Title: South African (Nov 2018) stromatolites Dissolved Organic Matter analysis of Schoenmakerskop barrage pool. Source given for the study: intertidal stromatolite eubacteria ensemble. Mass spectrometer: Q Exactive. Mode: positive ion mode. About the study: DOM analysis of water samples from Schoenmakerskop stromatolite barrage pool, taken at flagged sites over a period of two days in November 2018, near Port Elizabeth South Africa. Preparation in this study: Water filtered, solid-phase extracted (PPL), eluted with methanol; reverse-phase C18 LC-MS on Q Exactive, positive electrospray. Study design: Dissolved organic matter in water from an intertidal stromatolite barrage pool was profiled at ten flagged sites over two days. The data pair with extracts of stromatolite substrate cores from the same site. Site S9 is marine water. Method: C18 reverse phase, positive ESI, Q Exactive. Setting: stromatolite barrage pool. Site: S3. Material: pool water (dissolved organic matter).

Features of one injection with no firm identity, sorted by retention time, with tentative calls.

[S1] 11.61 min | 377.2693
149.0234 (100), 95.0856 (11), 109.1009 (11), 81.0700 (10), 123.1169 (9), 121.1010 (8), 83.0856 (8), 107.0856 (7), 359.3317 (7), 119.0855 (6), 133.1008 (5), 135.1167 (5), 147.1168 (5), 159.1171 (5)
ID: Tentative composition C23H37O4+.
Annotated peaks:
m/z 159.1171 C12H15+
m/z 149.0234 C8H5O3+
m/z 147.1168 C11H15+
m/z 135.1167 C10H15+
m/z 123.1169 C9H15+
m/z 119.0855 C9H11+
m/z 109.1009 C8H13+
m/z 107.0856 C8H11+
m/z 95.0856 C7H11+
m/z 83.0856 C6H11+
m/z 81.0700 C6H9+
Structure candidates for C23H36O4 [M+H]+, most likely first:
0.19 CCOC(=O)OC1CCC2C3CCC4CC(OC)C=CC4(C)C3CCC12C
0.11 CCCOC(=O)OC1CCC2C3CCC4CC(O)C=CC4(C)C3CCC12C
0.09 CCOC1C=CC2(C)C(CCC3C2CCC2(C)C(OC(=O)OC)CCC32)C1
0.61 not listed

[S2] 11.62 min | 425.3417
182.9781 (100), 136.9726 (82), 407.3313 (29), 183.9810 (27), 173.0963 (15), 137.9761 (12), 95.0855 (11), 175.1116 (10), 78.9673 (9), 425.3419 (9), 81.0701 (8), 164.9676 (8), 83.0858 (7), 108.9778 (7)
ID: Tentative composition C29H45O2+. Much of the strong signal is not assigned to this ion.

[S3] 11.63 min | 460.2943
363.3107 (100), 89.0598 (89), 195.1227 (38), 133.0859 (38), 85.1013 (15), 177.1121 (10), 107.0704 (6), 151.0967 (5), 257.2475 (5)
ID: Likely CCCCCCCCCCCCOCCOCCOCCOCCOS(=O)(=O)O or a close isomer (C20H42O8S, [M+NH4]+).
Annotated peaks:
m/z 363.3107 C20H43O5+
m/z 257.2475 C16H33O2+
m/z 195.1227 C8H19O5+
m/z 177.1121 C8H17O4+
m/z 151.0967 C6H15O4+
m/z 107.0704 C4H11O3+
m/z 89.0598 C4H9O2+
m/z 85.1013 C6H13+
Structure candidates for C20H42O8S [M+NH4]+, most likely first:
0.75 CCCCCCCCCCCCOCCOCCOCCOCCOS(=O)(=O)O
0.25 not listed

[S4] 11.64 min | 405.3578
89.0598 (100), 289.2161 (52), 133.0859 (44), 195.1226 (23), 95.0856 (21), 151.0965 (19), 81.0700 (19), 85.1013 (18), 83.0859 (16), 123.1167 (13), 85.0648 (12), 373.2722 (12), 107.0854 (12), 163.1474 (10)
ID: Likely formula C23H48O5 ([M+H]+, ion C23H49O5+).
Annotated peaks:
m/z 195.1226 C8H19O5+
m/z 163.1474 C12H19+
m/z 151.0965 C6H15O4+
m/z 123.1167 C9H15+
m/z 107.0854 C8H11+
m/z 95.0856 C7H11+
m/z 85.1013 C6H13+
m/z 85.0648 C5H9O+
m/z 83.0859 C6H11+
m/z 81.0700 C6H9+
Structure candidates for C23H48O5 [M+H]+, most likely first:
0.44 2-[2-[2-(2-pentadecoxyethoxy)ethoxy]ethoxy]ethanol, CCCCCCCCCCCCCCCOCCOCCOCCOCCO
0.06 CC(C)CCCC(C)CCCC(C)CCOCCOCCOCCOCCO
0.50 not listed

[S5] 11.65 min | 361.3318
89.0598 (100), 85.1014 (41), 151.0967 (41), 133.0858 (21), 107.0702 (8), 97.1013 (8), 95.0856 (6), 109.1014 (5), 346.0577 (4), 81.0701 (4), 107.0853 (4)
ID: Likely 2-[2-(2-pentadecoxyethoxy)ethoxy]ethanol, CCCCCCCCCCCCCCCOCCOCCOCCO or a close isomer (C21H44O4, [M+H]+).
Annotated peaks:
m/z 151.0967 C6H15O4+
m/z 109.1014 C8H13+
m/z 107.0853 C8H11+
m/z 107.0702 C4H11O3+
m/z 97.1013 C7H13+
m/z 95.0856 C7H11+
m/z 85.1014 C6H13+
m/z 81.0701 C6H9+
Structure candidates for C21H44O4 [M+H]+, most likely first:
0.73 2-[2-(2-pentadecoxyethoxy)ethoxy]ethanol, CCCCCCCCCCCCCCCOCCOCCOCCO
0.27 not listed

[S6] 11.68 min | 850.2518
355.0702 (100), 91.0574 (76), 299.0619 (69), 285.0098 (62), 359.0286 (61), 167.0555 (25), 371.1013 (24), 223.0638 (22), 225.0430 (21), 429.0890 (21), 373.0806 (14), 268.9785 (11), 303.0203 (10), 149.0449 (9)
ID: Likely siloxane background ion.

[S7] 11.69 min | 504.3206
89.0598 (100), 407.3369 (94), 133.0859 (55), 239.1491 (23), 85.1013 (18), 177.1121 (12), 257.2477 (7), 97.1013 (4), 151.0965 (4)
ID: Likely C12-alkyl-5-ethoxy-sulfate, CCCCCCCCCCCCOCCOCCOCCOCCOCCOS(=O)(=O)O or a close isomer (C22H46O9S, [M+NH4]+).
Annotated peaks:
m/z 407.3369 C22H47O6+
m/z 257.2477 C16H33O2+
m/z 239.1491 C10H23O6+
m/z 177.1121 C8H17O4+
m/z 151.0965 C6H15O4+
m/z 97.1013 C7H13+
m/z 89.0598 C4H9O2+
m/z 85.1013 C6H13+
Structure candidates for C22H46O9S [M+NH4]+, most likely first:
0.74 C12-alkyl-5-ethoxy-sulfate, CCCCCCCCCCCCOCCOCCOCCOCCOCCOS(=O)(=O)O
0.26 not listed

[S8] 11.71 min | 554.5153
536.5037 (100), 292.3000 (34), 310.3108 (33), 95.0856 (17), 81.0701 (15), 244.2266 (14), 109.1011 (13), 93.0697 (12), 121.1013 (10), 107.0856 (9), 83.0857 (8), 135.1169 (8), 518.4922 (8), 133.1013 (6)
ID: Tentatively the lipid Cer 34:1;O3 (C34H67NO4, [M+H]+).
Annotated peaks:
m/z 536.5037 C34H66NO3+
m/z 518.4922 C34H64NO2+
m/z 310.3108 C20H40NO+
m/z 292.3000 C20H38N+
m/z 244.2266 C14H30NO2+
m/z 135.1169 C10H15+
m/z 109.1011 C8H13+
m/z 107.0856 C8H11+
m/z 95.0856 C7H11+
m/z 93.0697 C7H9+
m/z 83.0857 C6H11+
m/z 81.0701 C6H9+

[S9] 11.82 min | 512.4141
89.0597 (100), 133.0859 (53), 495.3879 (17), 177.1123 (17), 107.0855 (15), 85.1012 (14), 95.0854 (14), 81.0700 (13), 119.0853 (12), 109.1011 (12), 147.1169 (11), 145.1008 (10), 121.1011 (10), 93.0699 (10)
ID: Likely formula C26H54O8 ([M+NH4]+, ion C26H58NO8+).
Annotated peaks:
m/z 495.3879 C26H55O8+
m/z 177.1123 C8H17O4+
m/z 147.1169 C11H15+
m/z 145.1008 C11H13+
m/z 119.0853 C9H11+
m/z 109.1011 C8H13+
m/z 107.0855 C8H11+
m/z 95.0854 C7H11+
m/z 93.0699 C7H9+
m/z 89.0597 C4H9O2+
m/z 85.1012 C6H13+
m/z 81.0700 C6H9+
Structure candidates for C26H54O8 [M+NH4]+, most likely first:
0.30 Dodecylheptaglycol, CCCCCCCCCCCCOCCOCCOCCOCCOCCOCCOCCO
0.70 not listed

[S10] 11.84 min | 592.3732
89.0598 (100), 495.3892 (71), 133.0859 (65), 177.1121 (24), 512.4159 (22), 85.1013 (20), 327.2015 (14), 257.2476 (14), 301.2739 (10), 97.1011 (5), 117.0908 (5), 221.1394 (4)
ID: Tentatively CCCCCCCCCCCCOCCOCCOCCOCCOCCOCCOCCOS(=O)(=O)O or a related isomer (C26H54O11S, [M+NH4]+).
Annotated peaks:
m/z 495.3892 C26H55O8+
m/z 327.2015 C14H31O8+
m/z 301.2739 C18H37O3+
m/z 257.2476 C16H33O2+
m/z 177.1121 C8H17O4+
m/z 117.0908 C6H13O2+
m/z 97.1011 C7H13+
m/z 89.0598 C4H9O2+
m/z 85.1013 C6H13+
Structure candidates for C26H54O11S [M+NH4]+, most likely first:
0.57 CCCCCCCCCCCCOCCOCCOCCOCCOCCOCCOCCOS(=O)(=O)O
0.43 not listed

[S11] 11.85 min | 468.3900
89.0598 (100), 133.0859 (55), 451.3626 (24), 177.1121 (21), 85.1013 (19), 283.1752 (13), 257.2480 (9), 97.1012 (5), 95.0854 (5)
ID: Likely formula C24H50O7 ([M+NH4]+, ion C24H54NO7+).
Annotated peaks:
m/z 451.3626 C24H51O7+
m/z 283.1752 C12H27O7+
m/z 257.2480 C16H33O2+
m/z 97.1012 C7H13+
m/z 95.0854 C7H11+
m/z 85.1013 C6H13+
Structure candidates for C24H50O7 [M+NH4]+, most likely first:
0.20 Hexaethylene glycol monododecyl ether, CCCCCCCCCCCCOCCOCCOCCOCCOCCOCCO
0.05 CCCCCCCCCCC(C)OCCOCCOCCOCCOCCOCCO (in silico)
0.75 not listed

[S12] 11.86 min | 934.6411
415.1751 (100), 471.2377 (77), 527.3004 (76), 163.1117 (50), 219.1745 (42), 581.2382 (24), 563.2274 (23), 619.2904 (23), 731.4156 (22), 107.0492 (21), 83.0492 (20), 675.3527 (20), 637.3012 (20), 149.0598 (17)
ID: Likely CC(C)(C)c1cc(CCC(=O)OCC(CO)(COC(=O)CCc2cc(C(C)(C)C)c(O)c(C(C)(C)C)c2)COC(=O)CCc2cc(C(C)(C)C)c(O)c(C(C)(C)C)c2)cc(C(C)(C)C)c1O (C56H84O10, [M+NH4]+).
Annotated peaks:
m/z 637.3012 C36H45O10+
m/z 581.2382 C32H37O10+
m/z 527.3004 C31H43O7+
m/z 471.2377 C27H35O7+
m/z 415.1751 C23H27O7+
m/z 219.1745 C15H23O+ from *Cc1cc(C(C)(C)C)c(O)c(C(C)(C)C)c1
m/z 163.1117 C11H15O+
m/z 149.0598 C9H9O2+
m/z 107.0492 C7H7O+ hydroxybenzyl
m/z 83.0492 C5H7O+
Structure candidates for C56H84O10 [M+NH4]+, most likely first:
0.75 CC(C)(C)c1cc(CCC(=O)OCC(CO)(COC(=O)CCc2cc(C(C)(C)C)c(O)c(C(C)(C)C)c2)COC(=O)CCc2cc(C(C)(C)C)c(O)c(C(C)(C)C)c2)cc(C(C)(C)C)c1O
0.25 not listed

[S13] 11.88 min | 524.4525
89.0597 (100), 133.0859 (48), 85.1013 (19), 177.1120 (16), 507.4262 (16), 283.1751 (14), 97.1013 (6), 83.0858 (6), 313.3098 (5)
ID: Tentatively CCCCCCCCCCCCCCCCOCCOCCOCCOCCOCCOCCO or a related isomer (C28H58O7, [M+NH4]+).
Annotated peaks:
m/z 507.4262 C28H59O7+
m/z 283.1751 C12H27O7+
m/z 97.1013 C7H13+
m/z 85.1013 C6H13+
m/z 83.0858 C6H11+
Structure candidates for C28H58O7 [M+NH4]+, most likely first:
0.56 CCCCCCCCCCCCCCCCOCCOCCOCCOCCOCCOCCO
0.44 not listed

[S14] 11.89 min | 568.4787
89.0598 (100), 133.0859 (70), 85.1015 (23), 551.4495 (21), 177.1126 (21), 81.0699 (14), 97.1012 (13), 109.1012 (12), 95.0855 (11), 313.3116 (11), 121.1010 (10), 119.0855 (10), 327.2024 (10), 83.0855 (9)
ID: Tentatively CCCCCCCCCCCCCCCCOCCOCCOCCOCCOCCOCCOCCO or a related isomer (C30H62O8, [M+NH4]+). A better scan would help confirm this.
Annotated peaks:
m/z 119.0855 C9H11+
m/z 109.1012 C8H13+
m/z 97.1012 C7H13+
m/z 95.0855 C7H11+
m/z 85.1015 C6H13+
m/z 83.0855 C6H11+
m/z 81.0699 C6H9+
Structure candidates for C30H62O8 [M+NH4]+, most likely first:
0.39 CCCCCCCCCCCCCCCCOCCOCCOCCOCCOCCOCCOCCO
0.61 not listed

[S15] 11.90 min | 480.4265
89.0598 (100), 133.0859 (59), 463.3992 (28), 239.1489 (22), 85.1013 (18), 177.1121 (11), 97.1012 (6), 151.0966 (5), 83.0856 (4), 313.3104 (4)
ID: Tentatively 2-[2-[2-[2-(2-hexadecoxyethoxy)ethoxy]ethoxy]ethoxy]ethanol, CCCCCCCCCCCCCCCCOCCOCCOCCOCCOCCO or a related isomer (C26H54O6, [M+NH4]+).
Annotated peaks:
m/z 463.3992 C26H55O6+
m/z 239.1489 C10H23O6+
m/z 151.0966 C6H15O4+
m/z 97.1012 C7H13+
m/z 85.1013 C6H13+
m/z 83.0856 C6H11+
Structure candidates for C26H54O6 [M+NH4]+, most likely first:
0.69 2-[2-[2-[2-(2-hexadecoxyethoxy)ethoxy]ethoxy]ethoxy]ethanol, CCCCCCCCCCCCCCCCOCCOCCOCCOCCOCCO
0.31 not listed

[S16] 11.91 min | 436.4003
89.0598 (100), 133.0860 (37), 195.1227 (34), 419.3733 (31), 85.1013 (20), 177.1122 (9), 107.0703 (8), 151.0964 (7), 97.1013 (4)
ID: Likely 2-[2-[2-(2-hexadecoxyethoxy)ethoxy]ethoxy]ethanol, CCCCCCCCCCCCCCCCOCCOCCOCCOCCO or a close isomer (C24H50O5, [M+NH4]+).
Annotated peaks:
m/z 419.3733 C24H51O5+
m/z 195.1227 C8H19O5+
m/z 151.0964 C6H15O4+
m/z 107.0703 C4H11O3+
m/z 97.1013 C7H13+
m/z 85.1013 C6H13+
Structure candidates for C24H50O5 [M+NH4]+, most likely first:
0.73 2-[2-[2-(2-hexadecoxyethoxy)ethoxy]ethoxy]ethanol, CCCCCCCCCCCCCCCCOCCOCCOCCOCCO
0.27 not listed

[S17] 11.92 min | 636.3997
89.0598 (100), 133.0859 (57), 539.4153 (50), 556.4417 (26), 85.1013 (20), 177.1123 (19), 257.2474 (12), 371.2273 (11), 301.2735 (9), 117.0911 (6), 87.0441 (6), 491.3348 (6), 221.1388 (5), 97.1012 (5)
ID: Likely CCCCCCCCCCCCOCCOCCOCCOCCOCCOCCOCCOCCOS(=O)(=O)O or a close isomer (C28H58O12S, [M+NH4]+). Likely class: Organic sulfuric acids and derivatives.
Annotated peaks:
m/z 539.4153 C28H59O9+
m/z 371.2273 C16H35O9+
m/z 301.2735 C18H37O3+
m/z 257.2474 C16H33O2+
m/z 221.1388 C10H21O5+
m/z 177.1123 C8H17O4+
m/z 117.0911 C6H13O2+
m/z 97.1012 C7H13+
m/z 89.0598 C4H9O2+
m/z 87.0441 C4H7O2+
m/z 85.1013 C6H13+
Structure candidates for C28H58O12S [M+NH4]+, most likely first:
0.72 CCCCCCCCCCCCOCCOCCOCCOCCOCCOCCOCCOCCOS(=O)(=O)O
0.28 not listed

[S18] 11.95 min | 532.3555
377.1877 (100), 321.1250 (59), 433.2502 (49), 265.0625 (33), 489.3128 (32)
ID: Candidate ion formulas, none certain: C31H51NO4P+ (100% of fragment height). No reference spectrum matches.

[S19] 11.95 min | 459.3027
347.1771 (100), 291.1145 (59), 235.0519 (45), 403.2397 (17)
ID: Likely formula C28H43O3P ([M+H]+, ion C28H44O3P+). Likely class: Benzene and substituted derivatives.
Annotated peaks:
m/z 403.2397 C24H36O3P+
m/z 347.1771 C20H28O3P+
m/z 291.1145 C16H20O3P+
m/z 235.0519 C12H12O3P+
Structure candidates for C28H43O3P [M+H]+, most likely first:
0.49 bis(2,4-ditert-butylphenyl) hydrogen phosphite, CC(C)(C)c1ccc(OP(O)Oc2ccc(C(C)(C)C)cc2C(C)(C)C)c(C(C)(C)C)c1
0.03 bis(3,5-ditert-butylphenyl) hydrogen phosphite, CC(C)(C)c1cc(OP(O)Oc2cc(C(C)(C)C)cc(C(C)(C)C)c2)cc(C(C)(C)C)c1
0.03 bis(3,4-ditert-butylphenyl) hydrogen phosphite, CC(C)(C)c1ccc(OP(O)Oc2ccc(C(C)(C)C)c(C(C)(C)C)c2)cc1C(C)(C)C
0.45 not listed

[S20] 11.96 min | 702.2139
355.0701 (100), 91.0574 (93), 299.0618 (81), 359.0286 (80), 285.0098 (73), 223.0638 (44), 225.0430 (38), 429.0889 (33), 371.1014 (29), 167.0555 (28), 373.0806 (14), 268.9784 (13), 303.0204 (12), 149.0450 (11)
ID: Likely siloxane background ion.

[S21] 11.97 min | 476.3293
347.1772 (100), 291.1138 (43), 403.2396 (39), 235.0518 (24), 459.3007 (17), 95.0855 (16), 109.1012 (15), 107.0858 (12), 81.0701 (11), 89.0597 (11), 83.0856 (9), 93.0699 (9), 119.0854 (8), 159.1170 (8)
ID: Tentative composition C28H47NO3P+.
Annotated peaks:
m/z 403.2396 C24H36O3P+
m/z 347.1772 C20H28O3P+
m/z 291.1138 C16H20O3P+
m/z 235.0518 C12H12O3P+
m/z 159.1170 C12H15+
m/z 119.0854 C9H11+
m/z 109.1012 C8H13+
m/z 107.0858 C8H11+
m/z 95.0855 C7H11+
m/z 93.0699 C7H9+
m/z 83.0856 C6H11+
m/z 81.0701 C6H9+

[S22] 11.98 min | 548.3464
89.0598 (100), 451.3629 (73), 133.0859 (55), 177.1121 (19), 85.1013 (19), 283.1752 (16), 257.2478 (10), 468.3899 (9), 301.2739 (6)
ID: Tentatively CCCCCCCCCCCCOCCOCCOCCOCCOCCOCCOS(=O)(=O)O or a related isomer (C24H50O10S, [M+NH4]+).
Annotated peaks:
m/z 451.3629 C24H51O7+
m/z 301.2739 C18H37O3+
m/z 283.1752 C12H27O7+
m/z 257.2478 C16H33O2+
m/z 177.1121 C8H17O4+
m/z 89.0598 C4H9O2+
m/z 85.1013 C6H13+
Structure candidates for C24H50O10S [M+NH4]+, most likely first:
0.70 CCCCCCCCCCCCOCCOCCOCCOCCOCCOCCOS(=O)(=O)O
0.30 not listed

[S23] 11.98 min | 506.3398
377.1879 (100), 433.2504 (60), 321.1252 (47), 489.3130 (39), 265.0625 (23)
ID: Tentatively bis(2,4-ditert-butylphenyl) methyl phosphate, COP(=O)(Oc1ccc(C(C)(C)C)cc1C(C)(C)C)Oc1ccc(C(C)(C)C)cc1C(C)(C)C (C29H45O4P, [M+NH4]+).
Annotated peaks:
m/z 489.3130 C29H46O4P+
m/z 433.2504 C25H38O4P+
m/z 377.1879 C21H30O4P+
m/z 321.1252 C17H22O4P+
m/z 265.0625 C13H14O4P+
Structure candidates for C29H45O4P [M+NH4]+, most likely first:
0.64 bis(2,4-ditert-butylphenyl) methyl phosphate, COP(=O)(Oc1ccc(C(C)(C)C)cc1C(C)(C)C)Oc1ccc(C(C)(C)C)cc1C(C)(C)C
0.36 not listed

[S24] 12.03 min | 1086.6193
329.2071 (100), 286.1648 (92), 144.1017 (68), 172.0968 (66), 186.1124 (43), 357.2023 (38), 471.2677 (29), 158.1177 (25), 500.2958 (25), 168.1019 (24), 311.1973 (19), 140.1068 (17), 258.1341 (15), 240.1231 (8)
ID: Tentatively CCC1NC(=O)C(C)OC(=O)C(C(C)C)NC(=O)C(C(C)C)OC(=O)C(C(C)C)NC(=O)C(C)OC(=O)C(C(C)C)NC(=O)C(C(C)C)OC(=O)C(C(C)C)NC(=O)C(C)OC(=O)C(C)NC(=O)C(C(C)C)OC1=O or a related isomer (C51H84N6O18, [M+NH4]+).
Annotated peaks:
m/z 471.2677 C35H35O+
m/z 329.2071 C16H29N2O5+
m/z 286.1648 C14H24NO5+
m/z 240.1231 C12H18NO4+
m/z 186.1124 C9H16NO3+
m/z 172.0968 C8H14NO3+
m/z 168.1019 C9H14NO2+
m/z 158.1177 C8H16NO2+
m/z 144.1017 C7H14NO2+
m/z 140.1068 C8H14NO+

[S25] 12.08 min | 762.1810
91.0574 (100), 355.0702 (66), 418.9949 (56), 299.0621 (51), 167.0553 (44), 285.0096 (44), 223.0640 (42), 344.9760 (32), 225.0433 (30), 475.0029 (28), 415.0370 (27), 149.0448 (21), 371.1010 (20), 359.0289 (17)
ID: Likely siloxane background ion.

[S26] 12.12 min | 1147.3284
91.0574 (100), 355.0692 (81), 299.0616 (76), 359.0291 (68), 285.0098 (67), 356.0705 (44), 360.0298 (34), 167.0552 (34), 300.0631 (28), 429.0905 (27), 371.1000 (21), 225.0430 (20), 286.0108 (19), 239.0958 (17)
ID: Likely siloxane background ion.

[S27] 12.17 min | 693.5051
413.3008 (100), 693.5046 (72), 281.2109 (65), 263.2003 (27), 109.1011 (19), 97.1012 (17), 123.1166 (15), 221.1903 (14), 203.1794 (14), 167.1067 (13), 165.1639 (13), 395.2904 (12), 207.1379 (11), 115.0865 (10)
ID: Tentative composition C39H69N2O8+. A better scan would help confirm this.
Annotated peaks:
m/z 693.5046 precursor
m/z 413.3008 C22H41N2O5+
m/z 395.2904 C22H39N2O4+
m/z 281.2109 C17H29O3+
m/z 263.2003 C17H27O2+
m/z 221.1903 C15H25O+
m/z 207.1379 C13H19O2+
m/z 203.1794 C15H23+
m/z 167.1067 C10H15O2+
m/z 165.1639 C12H21+
m/z 123.1166 C9H15+
m/z 115.0865 C5H11N2O+
m/z 109.1011 C8H13+
m/z 97.1012 C7H13+

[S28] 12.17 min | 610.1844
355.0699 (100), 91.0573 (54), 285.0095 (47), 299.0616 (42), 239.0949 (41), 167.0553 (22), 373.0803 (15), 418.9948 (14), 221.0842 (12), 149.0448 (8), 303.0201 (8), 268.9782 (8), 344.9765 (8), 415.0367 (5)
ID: Likely siloxane background ion.

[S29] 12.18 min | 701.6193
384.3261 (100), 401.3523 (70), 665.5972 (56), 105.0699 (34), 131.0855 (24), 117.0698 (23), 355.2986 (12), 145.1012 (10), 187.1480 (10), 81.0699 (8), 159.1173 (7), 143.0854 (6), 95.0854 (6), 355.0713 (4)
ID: Tentatively CCCCCCC(O)CCCCCCCCCCC(=O)NCc1cccc(CNC(=O)CCCCCCCCCCC(O)CCCCCC)c1 or a related isomer (C44H80N2O4, [M+H]+).
Annotated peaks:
m/z 665.5972 C44H77N2O2+
m/z 401.3523 C26H45N2O+
m/z 384.3261 C26H42NO+
m/z 355.2986 C25H39O+
m/z 187.1480 C14H19+
m/z 159.1173 C12H15+
m/z 145.1012 C11H13+
m/z 143.0854 C11H11+
m/z 131.0855 C10H11+
m/z 117.0698 C9H9+
m/z 105.0699 C8H9+
m/z 95.0854 C7H11+
m/z 81.0699 C6H9+
Structure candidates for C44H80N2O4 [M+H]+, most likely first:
0.52 CCCCCCC(O)CCCCCCCCCCC(=O)NCc1cccc(CNC(=O)CCCCCCCCCCC(O)CCCCCC)c1
0.48 not listed
